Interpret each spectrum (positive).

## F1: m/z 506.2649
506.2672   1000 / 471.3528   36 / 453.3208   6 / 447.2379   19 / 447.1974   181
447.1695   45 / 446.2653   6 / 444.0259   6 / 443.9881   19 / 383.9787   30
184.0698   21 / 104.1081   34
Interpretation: Best ion formula, uncertain: C22H46KNO7P+. Another ion of the same compound would help confirm this. Retention time: 61 s.

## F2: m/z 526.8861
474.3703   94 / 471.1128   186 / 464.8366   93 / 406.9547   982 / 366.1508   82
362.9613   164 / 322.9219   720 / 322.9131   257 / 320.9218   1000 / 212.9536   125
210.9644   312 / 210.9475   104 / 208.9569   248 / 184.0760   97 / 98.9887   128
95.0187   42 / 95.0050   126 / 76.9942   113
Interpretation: Reads as inorganic or metal-containing ion. A better scan would help confirm this. Retention time: 61 s.

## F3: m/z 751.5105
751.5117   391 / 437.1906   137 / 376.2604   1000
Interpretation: Best ion formula, uncertain: C42H67N6O6+. Another ion of the same compound would help confirm this. Retention time: 38 s.
Assigned peaks: m/z 751.5117 C42H67N6O6+ precursor; m/z 437.1906 C22H25N6O4+; m/z 376.2604 C21H34N3O3+

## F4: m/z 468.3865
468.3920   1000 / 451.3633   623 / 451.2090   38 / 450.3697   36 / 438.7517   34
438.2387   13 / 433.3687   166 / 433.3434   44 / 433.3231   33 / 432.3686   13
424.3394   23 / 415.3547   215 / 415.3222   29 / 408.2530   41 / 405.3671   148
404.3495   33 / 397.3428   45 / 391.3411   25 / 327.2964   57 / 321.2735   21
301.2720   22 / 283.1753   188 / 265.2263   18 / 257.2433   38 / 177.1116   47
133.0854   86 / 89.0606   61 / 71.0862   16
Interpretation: Best ion formula, uncertain: C24H54NO7+. Retention time: 102 s.
Possible structures for C24H50O7 [M+NH4]+ (probability): 0.40 Hexaethylene glycol monododecyl ether, CCCCCCCCCCCCOCCOCCOCCOCCOCCOCCO; 0.60 not listed
Assigned peaks: m/z 468.3920 C24H54NO7+ precursor; m/z 451.3633 C24H51O7+; m/z 283.1753 C12H27O7+

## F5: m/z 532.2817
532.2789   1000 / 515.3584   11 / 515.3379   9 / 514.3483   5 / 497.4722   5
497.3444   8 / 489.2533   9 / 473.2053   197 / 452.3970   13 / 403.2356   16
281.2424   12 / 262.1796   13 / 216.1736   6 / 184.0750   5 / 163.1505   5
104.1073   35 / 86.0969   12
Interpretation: By mass alone: 104.1073 C5H14NO+, 86.0969 C5H12N+. Commonly read as 104.1073 (choline), though other structures fit. Retention time: 71 s.

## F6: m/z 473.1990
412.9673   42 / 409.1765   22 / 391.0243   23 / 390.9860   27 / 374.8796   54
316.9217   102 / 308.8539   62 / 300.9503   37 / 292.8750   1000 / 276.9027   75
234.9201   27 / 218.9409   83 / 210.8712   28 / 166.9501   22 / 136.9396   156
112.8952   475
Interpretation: Best ion formula, uncertain: C20H34NaO11+. Another ion of the same compound would help confirm this. Retention time: 22 s.

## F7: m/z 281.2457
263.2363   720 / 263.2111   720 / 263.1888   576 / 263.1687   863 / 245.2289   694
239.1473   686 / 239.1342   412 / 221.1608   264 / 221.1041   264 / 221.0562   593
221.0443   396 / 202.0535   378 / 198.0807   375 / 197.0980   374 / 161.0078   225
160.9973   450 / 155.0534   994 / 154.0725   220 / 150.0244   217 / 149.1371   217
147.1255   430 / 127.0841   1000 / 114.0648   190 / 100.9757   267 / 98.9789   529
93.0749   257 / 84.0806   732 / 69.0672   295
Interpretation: Mass differences fit H2O to 263.2363. Retention time: 49 s.

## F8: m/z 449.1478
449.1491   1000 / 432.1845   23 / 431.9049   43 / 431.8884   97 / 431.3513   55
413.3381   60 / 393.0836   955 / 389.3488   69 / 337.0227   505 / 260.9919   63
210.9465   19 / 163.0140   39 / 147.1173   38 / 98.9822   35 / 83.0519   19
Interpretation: Mass differences fit C4H8 to 393.0836. Retention time: 53 s.

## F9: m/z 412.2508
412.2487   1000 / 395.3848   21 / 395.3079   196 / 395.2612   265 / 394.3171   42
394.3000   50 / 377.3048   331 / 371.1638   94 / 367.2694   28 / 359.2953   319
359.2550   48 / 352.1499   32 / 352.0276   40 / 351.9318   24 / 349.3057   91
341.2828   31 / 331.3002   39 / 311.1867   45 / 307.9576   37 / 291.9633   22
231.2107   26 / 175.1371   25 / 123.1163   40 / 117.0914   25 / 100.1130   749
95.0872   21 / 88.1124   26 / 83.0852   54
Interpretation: By mass alone: 123.1163 C9H15+, 100.1130 C6H14N+, 83.0852 C6H11+. Retention time: 63 s.

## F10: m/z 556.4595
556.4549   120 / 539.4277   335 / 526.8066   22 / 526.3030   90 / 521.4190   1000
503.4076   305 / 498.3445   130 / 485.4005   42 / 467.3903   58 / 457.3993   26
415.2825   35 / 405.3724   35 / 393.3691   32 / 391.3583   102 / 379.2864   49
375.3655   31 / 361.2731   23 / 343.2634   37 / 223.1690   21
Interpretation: Best ion formula, uncertain: C32H62NO6+. Retention time: 90 s.
Possible structures for C32H58O6 [M+NH4]+ (probability): 0.34 13,20-dioxodotriacontanedioic acid, O=C(O)CCCCCCCCCCCC(=O)CCCCCCC(=O)CCCCCCCCCCCC(=O)O; 0.66 not listed
Assigned peaks: m/z 556.4549 C32H62NO6+ precursor; m/z 539.4277 C32H59O6+; m/z 521.4190 C32H57O5+; m/z 503.4076 C32H55O4+; m/z 485.4005 C32H53O3+; m/z 467.3903 C32H51O2+; m/z 391.3583 C26H47O2+

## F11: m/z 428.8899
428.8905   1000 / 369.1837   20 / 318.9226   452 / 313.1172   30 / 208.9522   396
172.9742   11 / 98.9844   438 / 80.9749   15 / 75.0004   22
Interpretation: Ion formula C9H16Cl6O4P+; adduct and structure open. Retention time: 47 s.

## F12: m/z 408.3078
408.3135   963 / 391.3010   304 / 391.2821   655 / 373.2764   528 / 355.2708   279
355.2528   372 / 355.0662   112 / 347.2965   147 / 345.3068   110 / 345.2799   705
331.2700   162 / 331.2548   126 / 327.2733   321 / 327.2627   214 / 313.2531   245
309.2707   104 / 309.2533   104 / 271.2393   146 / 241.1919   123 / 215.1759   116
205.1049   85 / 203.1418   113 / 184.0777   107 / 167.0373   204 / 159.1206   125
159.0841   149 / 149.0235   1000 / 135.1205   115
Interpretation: Mass differences fit NH3 to 391.2821. Retention time: 47 s.

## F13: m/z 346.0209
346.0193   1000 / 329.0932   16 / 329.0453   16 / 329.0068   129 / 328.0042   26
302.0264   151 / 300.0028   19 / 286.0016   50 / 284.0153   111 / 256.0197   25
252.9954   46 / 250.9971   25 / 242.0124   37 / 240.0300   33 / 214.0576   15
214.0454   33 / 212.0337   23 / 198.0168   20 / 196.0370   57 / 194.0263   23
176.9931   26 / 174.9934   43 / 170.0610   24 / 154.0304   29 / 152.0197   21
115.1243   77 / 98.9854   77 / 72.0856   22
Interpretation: Reads as metal adduct ion. Retention time: 50 s.

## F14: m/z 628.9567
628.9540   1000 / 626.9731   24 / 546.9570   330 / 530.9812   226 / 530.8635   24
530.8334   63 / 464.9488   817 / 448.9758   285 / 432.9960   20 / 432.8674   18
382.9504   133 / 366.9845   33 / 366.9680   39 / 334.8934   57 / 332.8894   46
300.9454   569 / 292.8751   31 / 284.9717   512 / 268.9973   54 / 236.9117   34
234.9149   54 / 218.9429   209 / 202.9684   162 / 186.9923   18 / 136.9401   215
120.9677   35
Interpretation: Reads as inorganic or metal-containing ion. Retention time: 25 s.

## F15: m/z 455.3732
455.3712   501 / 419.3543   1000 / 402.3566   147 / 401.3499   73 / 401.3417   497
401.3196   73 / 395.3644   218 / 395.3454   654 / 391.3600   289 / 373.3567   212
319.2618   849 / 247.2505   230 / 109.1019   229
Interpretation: Mass differences fit 2 H2O to 419.3543, 3 H2O to 401.3417. By mass alone: 109.1019 C8H13+. Retention time: 68 s.

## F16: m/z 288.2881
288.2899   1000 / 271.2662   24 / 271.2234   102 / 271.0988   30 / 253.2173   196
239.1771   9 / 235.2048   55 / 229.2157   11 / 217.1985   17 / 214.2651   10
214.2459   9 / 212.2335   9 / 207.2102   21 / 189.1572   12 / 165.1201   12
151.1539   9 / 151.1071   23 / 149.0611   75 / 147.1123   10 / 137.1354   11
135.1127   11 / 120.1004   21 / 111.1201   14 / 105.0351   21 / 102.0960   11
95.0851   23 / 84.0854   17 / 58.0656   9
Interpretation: Best ion formula, uncertain: C17H38NO2+. A better scan would help confirm this. Retention time: 41 s.

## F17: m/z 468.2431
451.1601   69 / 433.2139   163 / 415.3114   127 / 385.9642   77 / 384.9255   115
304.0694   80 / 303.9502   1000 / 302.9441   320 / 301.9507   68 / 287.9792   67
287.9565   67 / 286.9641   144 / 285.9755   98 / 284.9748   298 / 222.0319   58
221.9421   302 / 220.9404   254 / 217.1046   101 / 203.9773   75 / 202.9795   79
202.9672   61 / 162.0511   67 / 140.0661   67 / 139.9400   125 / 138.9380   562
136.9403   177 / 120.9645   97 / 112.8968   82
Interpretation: Best ion formula, uncertain: C20H38NO11+. A better scan would help confirm this. Some main peaks are unassigned, so the spectrum may be mixed. Retention time: 22 s.

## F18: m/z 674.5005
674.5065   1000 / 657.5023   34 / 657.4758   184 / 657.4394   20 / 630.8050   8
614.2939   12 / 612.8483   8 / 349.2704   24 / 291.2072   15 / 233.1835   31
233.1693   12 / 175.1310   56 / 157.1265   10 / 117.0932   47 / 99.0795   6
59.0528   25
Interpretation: Best ion formula, uncertain: C33H72NO12+. A better scan would help confirm this. Retention time: 40 s.

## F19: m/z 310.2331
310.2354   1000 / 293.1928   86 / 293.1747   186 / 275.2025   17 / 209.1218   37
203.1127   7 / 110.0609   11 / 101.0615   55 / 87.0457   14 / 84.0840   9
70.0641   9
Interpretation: Best ion formula, uncertain: C16H33NNaO3+. Another ion of the same compound would help confirm this. Retention time: 54 s.

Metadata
Organism or sample type: Homo sapiens
This injection: material: plasma
Study: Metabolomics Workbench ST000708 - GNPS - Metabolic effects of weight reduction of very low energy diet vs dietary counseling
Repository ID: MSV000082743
